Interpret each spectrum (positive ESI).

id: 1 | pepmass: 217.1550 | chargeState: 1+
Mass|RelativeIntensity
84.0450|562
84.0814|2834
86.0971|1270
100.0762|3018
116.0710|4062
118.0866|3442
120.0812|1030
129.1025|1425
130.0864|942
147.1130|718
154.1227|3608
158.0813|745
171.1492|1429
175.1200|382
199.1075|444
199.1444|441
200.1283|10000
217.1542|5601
C10H21N2O3+; most likely C10H20N2O3 as [M+H]+. No structure assigned. Likely class: Carboxylic acids and derivatives. This scan alone may not settle the call. Elutes at 0.3 min.
Possible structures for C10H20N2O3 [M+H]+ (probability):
2-(5-aminopentanoylamino)-3-methylbutanoic acid, CC(C)C(NC(=O)CCCCN)C(=O)O, p=0.27
not listed, p=0.73
Peak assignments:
217.1542: precursor
200.1283: C10H18NO3+
199.1444: C10H19N2O2+
171.1492: C9H19N2O+
158.0813: C7H12NO3+
154.1227: C9H16NO+
147.1130: C6H15N2O2+
130.0864: C6H12NO2+
129.1025: C6H13N2O+
120.0812: C8H10N+
118.0866: C5H12NO2+
116.0710: C5H10NO2+
100.0762: C5H10NO+
86.0971: C5H12N+
84.0814: C5H10N+
84.0450: C4H6NO+

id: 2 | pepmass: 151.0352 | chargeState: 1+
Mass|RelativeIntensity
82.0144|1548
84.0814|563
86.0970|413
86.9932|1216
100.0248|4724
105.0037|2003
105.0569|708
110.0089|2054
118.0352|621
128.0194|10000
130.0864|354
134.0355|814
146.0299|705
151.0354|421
Probably not a sample metabolite as such: magnesium adduct ion, MgC5H7N2O2+. Elutes at 0.4 min.

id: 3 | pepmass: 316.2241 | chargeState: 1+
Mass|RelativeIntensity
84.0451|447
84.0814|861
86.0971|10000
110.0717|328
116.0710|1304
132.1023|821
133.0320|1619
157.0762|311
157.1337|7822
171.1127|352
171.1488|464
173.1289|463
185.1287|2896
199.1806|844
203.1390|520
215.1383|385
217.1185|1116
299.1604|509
Tentatively Ala-Leu-Ile, CCC(C)C(NC(=O)C(CC(C)C)NC(=O)C(C)N)C(=O)O or a related isomer (C15H29N3O4, [M+H]+). Elutes at 0.4 min.
Peak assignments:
217.1185: C9H17N2O4+
203.1390: C9H19N2O3+
199.1806: C11H23N2O+
185.1287: C9H17N2O2+
173.1289: C8H17N2O2+
171.1488: C9H19N2O+
157.1337: C8H17N2O+
132.1023: C6H14NO2+
116.0710: C5H10NO2+
86.0971: C5H12N+
84.0814: C5H10N+
84.0451: C4H6NO+

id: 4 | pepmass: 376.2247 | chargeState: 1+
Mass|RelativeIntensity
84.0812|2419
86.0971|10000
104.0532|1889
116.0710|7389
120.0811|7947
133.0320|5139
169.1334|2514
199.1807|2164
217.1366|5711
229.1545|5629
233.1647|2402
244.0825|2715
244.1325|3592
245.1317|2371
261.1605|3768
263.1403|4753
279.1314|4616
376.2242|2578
Small ions: 120.0811 C8H10N+, 116.0710 C5H10NO2+, 86.0971 C5H12N+, 84.0812 C5H10N+. Elutes at 0.4 min.

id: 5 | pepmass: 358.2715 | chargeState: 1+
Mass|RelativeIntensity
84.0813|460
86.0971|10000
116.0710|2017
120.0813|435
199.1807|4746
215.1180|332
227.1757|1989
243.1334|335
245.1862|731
C18H36N3O4+; most likely C18H35N3O4 as [M+H]+. No structure assigned. Elutes at 0.4 min.
Possible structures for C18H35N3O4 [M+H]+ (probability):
Leu-leu-leu, CC(C)CC(N)C(=O)NC(CC(C)C)C(=O)NC(CC(C)C)C(=O)O, p=0.15
Ile-Ile-Ile, CCC(C)C(N)C(=O)NC(C(=O)NC(C(=O)O)C(C)CC)C(C)CC, p=0.04
not listed, p=0.81
Peak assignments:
245.1862: C12H25N2O3+
227.1757: C12H23N2O2+
199.1807: C11H23N2O+
120.0813: C8H10N+
116.0710: C5H10NO2+
86.0971: C5H12N+
84.0813: C5H10N+

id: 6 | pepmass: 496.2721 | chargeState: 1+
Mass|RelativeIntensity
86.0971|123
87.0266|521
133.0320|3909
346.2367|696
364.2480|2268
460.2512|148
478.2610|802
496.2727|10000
Tentative formulas, best first: C26H42NO6S+ (80% of fragment height). Assuming C26H42NO6S+: fragments: 364.2480 C21H34NO4+, 133.0320 C5H9O2S+, 87.0266 C4H7S+. Elutes at 4.6 min.

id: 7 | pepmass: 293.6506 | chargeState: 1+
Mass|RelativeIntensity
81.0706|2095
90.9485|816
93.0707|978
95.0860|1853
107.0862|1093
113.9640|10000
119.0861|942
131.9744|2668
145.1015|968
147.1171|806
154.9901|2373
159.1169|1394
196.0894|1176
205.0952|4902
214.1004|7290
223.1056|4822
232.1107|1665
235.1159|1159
No confident match or formula. Elutes at 4.8 min.

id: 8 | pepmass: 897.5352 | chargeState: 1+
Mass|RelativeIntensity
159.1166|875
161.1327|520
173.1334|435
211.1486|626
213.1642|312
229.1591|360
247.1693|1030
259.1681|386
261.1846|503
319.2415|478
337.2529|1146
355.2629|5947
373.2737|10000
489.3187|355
Small ions: 161.1327 C12H17+, 159.1166 C12H15+. Elutes at 4.9 min.

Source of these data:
Organism: Mus musculus
Acquired on: Q Exactive
Preparation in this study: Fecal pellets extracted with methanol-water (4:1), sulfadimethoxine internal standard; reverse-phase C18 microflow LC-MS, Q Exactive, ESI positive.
This injection: treatment: iron-deficient diet; method: C18 reverse phase, ESI positive, Q Exactive, microflow; diet phase: returned to normal diet; extract: methanol-water (4:1); health: healthy; material: feces; time: day 75
Project: 09182020 Mouse diet study microflow
